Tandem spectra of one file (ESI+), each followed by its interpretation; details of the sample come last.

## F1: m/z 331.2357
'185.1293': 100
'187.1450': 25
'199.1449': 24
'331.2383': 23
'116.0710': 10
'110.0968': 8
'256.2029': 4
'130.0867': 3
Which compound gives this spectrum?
Small ions: 116.0710 C5H10NO2+, 110.0968 C7H12N+. Ranked ion formulas (unconfirmed): C15H31N4O4+ 0.13. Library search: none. tR 161 s.

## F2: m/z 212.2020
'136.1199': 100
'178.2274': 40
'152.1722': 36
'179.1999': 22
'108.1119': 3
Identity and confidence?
Ion formula probably C13H26NO+. A better scan would help confirm this. Much of the strong signal is not assigned to this ion. tR 191 s.

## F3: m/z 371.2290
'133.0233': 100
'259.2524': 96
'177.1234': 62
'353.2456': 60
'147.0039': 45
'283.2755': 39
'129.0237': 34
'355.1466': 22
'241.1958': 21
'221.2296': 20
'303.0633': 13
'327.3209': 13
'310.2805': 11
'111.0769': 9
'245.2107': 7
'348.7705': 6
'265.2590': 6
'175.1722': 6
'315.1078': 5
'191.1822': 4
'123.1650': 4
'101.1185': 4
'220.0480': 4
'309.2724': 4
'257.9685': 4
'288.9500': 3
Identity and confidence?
Ion formula C16H35O9+; adduct and structure open. A better scan would help confirm this. Much of the strong signal is not assigned to this ion. tR 155 s.

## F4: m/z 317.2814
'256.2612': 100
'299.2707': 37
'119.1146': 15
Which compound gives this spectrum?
Ion formula C17H37N2O3+; adduct and structure open. A better scan would help confirm this. tR 198 s.

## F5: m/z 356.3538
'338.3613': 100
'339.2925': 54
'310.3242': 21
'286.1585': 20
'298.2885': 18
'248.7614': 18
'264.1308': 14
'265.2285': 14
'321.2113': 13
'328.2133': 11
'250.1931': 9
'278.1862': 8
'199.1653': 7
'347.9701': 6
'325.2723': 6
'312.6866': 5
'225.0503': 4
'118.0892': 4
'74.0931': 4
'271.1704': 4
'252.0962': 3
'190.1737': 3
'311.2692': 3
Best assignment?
Ion formula probably C22H46NO2+. Much of the strong signal is not assigned to this ion. tR 177 s.

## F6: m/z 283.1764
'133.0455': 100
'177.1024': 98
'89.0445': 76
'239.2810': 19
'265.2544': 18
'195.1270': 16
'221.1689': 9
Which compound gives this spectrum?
Ion formula C12H27O7+; adduct and structure open. A better scan would help confirm this. Much of the strong signal is not assigned to this ion. tR 153 s.

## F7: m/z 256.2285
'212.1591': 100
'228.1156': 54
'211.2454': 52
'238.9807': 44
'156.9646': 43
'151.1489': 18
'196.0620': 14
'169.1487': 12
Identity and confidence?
Ion formula probably C15H30NO2+. A better scan would help confirm this. Much of the strong signal is not assigned to this ion. tR 192 s.

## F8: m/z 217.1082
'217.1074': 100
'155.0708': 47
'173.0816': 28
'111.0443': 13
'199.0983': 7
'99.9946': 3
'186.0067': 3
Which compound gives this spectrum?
Neutral losses: H2O to 199.0983. Ranked ion formulas (unconfirmed): C10H17O5+ 0.70. If right, neutral C10H16O5, [M+H]+. If C10H17O5+: peaks explained: 173.0816 C8H13O4+, 155.0708 C8H11O3+, 111.0443 C6H7O2+. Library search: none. tR 197 s.

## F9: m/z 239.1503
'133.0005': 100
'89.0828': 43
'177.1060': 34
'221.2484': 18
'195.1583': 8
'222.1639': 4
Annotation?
Ion formula probably C10H23O6+. A better scan would help confirm this. Much of the strong signal is not assigned to this ion. tR 164 s.

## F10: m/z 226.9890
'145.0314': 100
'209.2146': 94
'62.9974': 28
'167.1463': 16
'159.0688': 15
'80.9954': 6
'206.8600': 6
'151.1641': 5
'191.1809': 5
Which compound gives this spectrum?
Reads as salt cluster ion (C4H7O5Na4+). A better scan would help confirm this. Estimated probability 0.95. tR 167 s.

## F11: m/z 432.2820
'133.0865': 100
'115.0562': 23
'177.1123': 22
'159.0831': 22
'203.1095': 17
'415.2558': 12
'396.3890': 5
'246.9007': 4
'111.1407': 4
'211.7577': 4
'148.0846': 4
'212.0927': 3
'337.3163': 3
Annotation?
[M+NH4]+ of C18H38O10, probably Nonaethylene glycol, OCCOCCOCCOCCOCCOCCOCCOCCOCCO. Class: Organooxygen compounds. Estimated probability 0.78. tR 157 s.
Assigned peaks: 415.2558 = C18H39O10+ loss of NH3; 177.1123 = C8H17O4+ (piece *CCOCCOCCOCCO); 133.0865 = C6H13O3+ (piece *CCOCCOCCO)
Chance of each structure for C18H38O10 [M+NH4]+: 0.78 Nonaethylene glycol, OCCOCCOCCOCCOCCOCCOCCOCCOCCO; 0.22 something else

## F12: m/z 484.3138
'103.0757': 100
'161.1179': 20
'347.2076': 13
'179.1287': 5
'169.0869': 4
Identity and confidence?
Small ions: 161.1179 C8H17O3+, 103.0757 C5H11O2+. No formula scored well. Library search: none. tR 180 s.

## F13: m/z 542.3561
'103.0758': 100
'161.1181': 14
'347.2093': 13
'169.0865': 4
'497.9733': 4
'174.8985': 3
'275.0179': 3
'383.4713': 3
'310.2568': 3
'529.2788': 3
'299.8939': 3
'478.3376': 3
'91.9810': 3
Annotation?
Small ions: 161.1181 C8H17O3+, 103.0758 C5H11O2+. No formula scored well. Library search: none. tR 188 s.

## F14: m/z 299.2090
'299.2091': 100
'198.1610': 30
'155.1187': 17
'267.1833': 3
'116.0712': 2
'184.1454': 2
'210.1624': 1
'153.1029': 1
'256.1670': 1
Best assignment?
Ranked ion formulas (unconfirmed): C14H27N4O3+ 0.59. If right, neutral C14H26N4O3, [M+H]+. If C14H27N4O3+: fragments: 267.1833 C13H23N4O2+, 198.1610 C10H20N3O+, 184.1454 C9H18N3O+, 155.1187 C8H15N2O+, 116.0712 C5H10NO2+. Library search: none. tR 152 s.

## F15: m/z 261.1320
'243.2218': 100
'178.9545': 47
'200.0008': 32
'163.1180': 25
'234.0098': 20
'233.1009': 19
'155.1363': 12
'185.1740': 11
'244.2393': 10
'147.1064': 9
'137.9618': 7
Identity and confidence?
Ion formula probably C10H22NaO6+. A better scan would help confirm this. Much of the strong signal is not assigned to this ion. tR 152 s.

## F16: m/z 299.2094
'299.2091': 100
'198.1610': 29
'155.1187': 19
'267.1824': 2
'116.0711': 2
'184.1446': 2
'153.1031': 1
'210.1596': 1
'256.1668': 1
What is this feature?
Small ions: 155.1187 C8H15N2O+, 116.0711 C5H10NO2+. Ranked ion formulas (unconfirmed): C14H27N4O3+ 0.15. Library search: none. tR 163 s.

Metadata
Sample origin: Homo sapiens
Instrument: LTQ Orbitrap Velos
Preparation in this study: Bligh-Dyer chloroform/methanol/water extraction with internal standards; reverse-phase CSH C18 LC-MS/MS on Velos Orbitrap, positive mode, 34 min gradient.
Material: cells
Strain: HEK293T
Time: 48 h
Treatment: viral protein NSP10 plasmid
Study: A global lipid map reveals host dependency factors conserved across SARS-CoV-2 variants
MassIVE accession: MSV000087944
